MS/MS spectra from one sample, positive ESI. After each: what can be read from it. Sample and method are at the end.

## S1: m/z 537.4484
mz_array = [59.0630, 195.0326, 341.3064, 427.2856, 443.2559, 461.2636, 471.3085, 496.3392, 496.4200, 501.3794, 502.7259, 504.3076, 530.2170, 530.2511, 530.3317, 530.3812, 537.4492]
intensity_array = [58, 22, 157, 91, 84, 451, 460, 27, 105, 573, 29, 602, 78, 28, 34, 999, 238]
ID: The ion is C28H61N2O7+. Another ion of the same compound would help confirm this. Much of the strong signal is not assigned to this ion. Observed at 2.5 min.

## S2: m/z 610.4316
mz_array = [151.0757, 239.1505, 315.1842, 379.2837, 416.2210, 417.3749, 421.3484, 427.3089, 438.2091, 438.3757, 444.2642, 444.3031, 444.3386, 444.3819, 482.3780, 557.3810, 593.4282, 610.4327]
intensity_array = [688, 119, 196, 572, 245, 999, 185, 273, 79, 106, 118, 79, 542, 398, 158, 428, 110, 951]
ann = ["C9H11O2+", "C10H23O6+", "C19H25NO3+•", "C23H39O4+", "", "C28H49O2+ loss of C6H11NO6", "", "C24H43O6+ loss of C10H17NO2", "", "", "", "", "C32H44O+•", "", "C32H50O3+•", "C34H53O6+ loss of 2 H2O + NH3", "C34H59NO7+•", "C34H60NO8+ precursor"]
ID: Best ion formula, uncertain: C34H60NO8+. Observed at 3.0 min.

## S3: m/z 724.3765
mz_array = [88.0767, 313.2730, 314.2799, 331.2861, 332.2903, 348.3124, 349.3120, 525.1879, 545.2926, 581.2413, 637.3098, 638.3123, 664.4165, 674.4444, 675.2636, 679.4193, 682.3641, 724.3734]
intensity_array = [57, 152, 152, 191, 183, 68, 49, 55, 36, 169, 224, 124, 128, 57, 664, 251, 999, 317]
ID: Losses from the precursor: C2H2O to 682.3641. By mass alone: 88.0767 C4H10NO+. Observed at 2.7 min.

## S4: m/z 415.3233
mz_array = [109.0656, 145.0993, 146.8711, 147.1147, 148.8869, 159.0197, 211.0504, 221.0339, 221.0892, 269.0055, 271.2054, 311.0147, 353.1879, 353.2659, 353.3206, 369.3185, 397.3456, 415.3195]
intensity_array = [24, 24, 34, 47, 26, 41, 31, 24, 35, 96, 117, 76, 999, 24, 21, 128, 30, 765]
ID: Best ion formula, uncertain: C27H43O3+. This scan alone may not settle the call. Observed at 2.0 min.

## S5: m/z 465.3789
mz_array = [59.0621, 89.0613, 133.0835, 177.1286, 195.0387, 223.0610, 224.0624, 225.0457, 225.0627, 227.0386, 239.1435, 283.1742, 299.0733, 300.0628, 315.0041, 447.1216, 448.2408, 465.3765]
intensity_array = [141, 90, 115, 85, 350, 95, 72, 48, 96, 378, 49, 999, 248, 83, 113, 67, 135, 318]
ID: Best ion formula, uncertain: C25H53O7+. Observed at 2.0 min.

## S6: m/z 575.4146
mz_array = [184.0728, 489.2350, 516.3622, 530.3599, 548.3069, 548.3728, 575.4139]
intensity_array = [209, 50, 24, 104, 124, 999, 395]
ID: The ion is C29H60NaO9+. Another ion of the same compound would help confirm this. Much of the strong signal is not assigned to this ion. Observed at 2.0 min.

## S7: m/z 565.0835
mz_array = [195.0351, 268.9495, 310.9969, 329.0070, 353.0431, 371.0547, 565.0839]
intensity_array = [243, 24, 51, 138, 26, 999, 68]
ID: Formula candidates: C16H27N2O16P2+, score 0.09. Observed at 2.1 min.

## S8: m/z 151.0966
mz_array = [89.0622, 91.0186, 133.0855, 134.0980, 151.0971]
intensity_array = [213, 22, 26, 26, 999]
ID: Likely formula C6H14O4 ([M+H]+, ion C6H15O4+). Observed at 2.3 min.

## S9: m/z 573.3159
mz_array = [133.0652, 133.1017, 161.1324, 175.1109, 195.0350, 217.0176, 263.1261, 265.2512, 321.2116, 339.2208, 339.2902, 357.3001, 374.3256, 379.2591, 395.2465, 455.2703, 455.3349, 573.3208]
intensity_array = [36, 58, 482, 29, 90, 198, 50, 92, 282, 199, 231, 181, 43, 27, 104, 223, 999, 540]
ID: By mass alone: 161.1324 C12H17+, 133.1017 C10H13+. Observed at 3.1 min.

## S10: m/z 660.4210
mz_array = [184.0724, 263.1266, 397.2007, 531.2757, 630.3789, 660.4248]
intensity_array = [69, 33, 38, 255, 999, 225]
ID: Formula candidates: C34H63NO9P+, score 0.12. Observed at 2.1 min.

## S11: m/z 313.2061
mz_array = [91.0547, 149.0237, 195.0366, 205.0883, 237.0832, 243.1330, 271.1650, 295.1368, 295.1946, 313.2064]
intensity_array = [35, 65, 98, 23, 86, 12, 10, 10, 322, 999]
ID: Best ion formula, uncertain: C21H30P+. May be an in-source fragment. Observed at 2.2 min.

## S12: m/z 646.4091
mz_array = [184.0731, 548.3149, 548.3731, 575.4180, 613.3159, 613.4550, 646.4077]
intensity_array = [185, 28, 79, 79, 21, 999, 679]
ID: Best ion formula, uncertain: C33H61NO9P+. Much of the strong signal is not assigned to this ion. Observed at 2.0 min.

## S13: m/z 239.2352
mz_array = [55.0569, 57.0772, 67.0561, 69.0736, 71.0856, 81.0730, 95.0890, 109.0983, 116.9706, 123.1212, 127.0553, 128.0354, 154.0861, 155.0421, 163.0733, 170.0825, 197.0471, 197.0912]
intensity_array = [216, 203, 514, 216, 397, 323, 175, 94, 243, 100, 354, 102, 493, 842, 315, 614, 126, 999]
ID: Best ion formula, uncertain: C16H31O+. This scan alone may not settle the call. Much of the strong signal is not assigned to this ion. Observed at 2.7 min.

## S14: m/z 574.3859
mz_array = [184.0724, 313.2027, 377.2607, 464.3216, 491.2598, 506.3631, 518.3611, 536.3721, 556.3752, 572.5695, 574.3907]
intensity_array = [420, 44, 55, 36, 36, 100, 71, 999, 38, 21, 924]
ann = ["C5H15NO4P+", "", "", "", "", "C26H53NO6P+ loss of C4H4O", "C27H53NO6P+ loss of C3H4O", "C27H55NO7P+ loss of C3H2", "", "", "C30H57NO7P+ precursor"]
ID: Tentatively the lipid LPC 22:3 (C30H56NO7P, [M+H]+). Observed at 2.2 min.

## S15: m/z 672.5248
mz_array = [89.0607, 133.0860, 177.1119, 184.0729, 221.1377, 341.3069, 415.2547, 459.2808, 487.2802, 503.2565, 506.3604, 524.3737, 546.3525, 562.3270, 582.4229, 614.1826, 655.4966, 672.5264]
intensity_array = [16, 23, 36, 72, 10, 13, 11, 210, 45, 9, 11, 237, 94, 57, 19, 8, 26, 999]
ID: Losses from the precursor: NH3 to 655.4966. By mass alone: 89.0607 C4H9O2+. Observed at 2.2 min.

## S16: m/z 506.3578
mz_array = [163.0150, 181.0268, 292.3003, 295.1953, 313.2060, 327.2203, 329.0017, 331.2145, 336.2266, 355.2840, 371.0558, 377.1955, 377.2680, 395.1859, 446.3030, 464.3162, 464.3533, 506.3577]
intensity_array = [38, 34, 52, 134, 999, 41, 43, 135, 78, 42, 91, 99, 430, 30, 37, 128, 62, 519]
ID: The ion is C26H53NO6P+. May be an in-source fragment. Observed at 2.2 min.

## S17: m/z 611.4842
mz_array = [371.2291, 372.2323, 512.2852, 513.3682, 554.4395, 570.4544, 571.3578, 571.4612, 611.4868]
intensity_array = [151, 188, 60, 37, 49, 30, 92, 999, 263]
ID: The ion is C31H67N2O9+. Another ion of the same compound would help confirm this. Observed at 1.9 min.

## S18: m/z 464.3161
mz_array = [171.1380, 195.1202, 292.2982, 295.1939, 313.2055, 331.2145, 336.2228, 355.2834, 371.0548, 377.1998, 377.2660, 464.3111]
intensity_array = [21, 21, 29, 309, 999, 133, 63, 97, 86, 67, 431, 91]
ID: The ion is C23H47NO6P+. May be an in-source fragment. Observed at 2.2 min.

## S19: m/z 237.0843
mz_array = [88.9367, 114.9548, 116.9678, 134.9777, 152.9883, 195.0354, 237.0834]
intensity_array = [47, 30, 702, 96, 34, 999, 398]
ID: Likely calcium adduct ion: CaC8H21O3S+. Observed at 2.2 min.

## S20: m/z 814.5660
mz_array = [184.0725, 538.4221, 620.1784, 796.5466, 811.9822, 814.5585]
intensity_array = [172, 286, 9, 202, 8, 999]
ann = ["C5H15NO4P+", "C28H61NO6P+", "", "C44H79NO9P+ loss of H2O", "", "C44H81NO10P+ precursor"]
ID: Likely formula C44H80NO10P ([M+H]+, ion C44H81NO10P+). Observed at 3.7 min.

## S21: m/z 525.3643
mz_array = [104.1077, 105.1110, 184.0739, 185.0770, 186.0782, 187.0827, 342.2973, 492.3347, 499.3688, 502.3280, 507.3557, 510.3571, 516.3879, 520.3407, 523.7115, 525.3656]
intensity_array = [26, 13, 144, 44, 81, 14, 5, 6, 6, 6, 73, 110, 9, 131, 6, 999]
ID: Losses from the precursor: H2O to 507.3557. By mass alone: 104.1077 C5H14NO+. Possible markers: 104.1077 (choline). Observed at 1.8 min.

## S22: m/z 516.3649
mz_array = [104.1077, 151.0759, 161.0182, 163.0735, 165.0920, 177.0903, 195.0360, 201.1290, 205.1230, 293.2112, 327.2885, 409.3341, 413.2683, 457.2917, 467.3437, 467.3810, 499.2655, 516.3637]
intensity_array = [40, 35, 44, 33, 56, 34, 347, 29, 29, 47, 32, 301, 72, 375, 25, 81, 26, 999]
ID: Losses from the precursor: C3H9N to 457.2917. By mass alone: 104.1077 C5H14NO+. Observed at 2.0 min.

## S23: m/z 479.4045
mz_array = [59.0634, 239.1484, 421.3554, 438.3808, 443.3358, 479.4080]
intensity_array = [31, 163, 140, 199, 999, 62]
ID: The ion is C25H55N2O6+. Another ion of the same compound would help confirm this. Much of the strong signal is not assigned to this ion. Observed at 2.1 min.

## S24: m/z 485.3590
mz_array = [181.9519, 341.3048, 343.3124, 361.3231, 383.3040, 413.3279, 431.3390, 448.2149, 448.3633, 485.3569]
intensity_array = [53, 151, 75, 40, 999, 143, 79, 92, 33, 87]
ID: Formula candidates: C26H49N2O6+, score 0.42. Observed at 3.6 min.

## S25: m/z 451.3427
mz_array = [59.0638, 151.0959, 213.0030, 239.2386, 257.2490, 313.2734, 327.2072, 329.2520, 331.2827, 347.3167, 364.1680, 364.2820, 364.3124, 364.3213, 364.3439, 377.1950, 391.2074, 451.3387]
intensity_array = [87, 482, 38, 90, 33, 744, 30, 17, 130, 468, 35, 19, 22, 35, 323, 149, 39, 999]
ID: Formula candidates: C27H47O5+, score 0.74. If right, neutral C27H46O5, [M+H]+. Under C27H47O5+: peaks explained: 347.3167 C20H43O4+, 331.2827 C19H39O4+, 313.2734 C19H37O3+, 257.2490 C16H33O2+, 239.2386 C16H31O+, 151.0959 C6H15O4+. Observed at 2.7 min.

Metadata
Organism or sample type: Mus musculus
Method: QTOF positive mode
Material: plasma
Time: 10.1 months of age
Treatment: Mediterranean diet (maternal)
Study: Metabolomics Workbench ST000779 - GNPS - Lipidomics pilot project for mice exposure to bisphenol A and high fat diets
Accession: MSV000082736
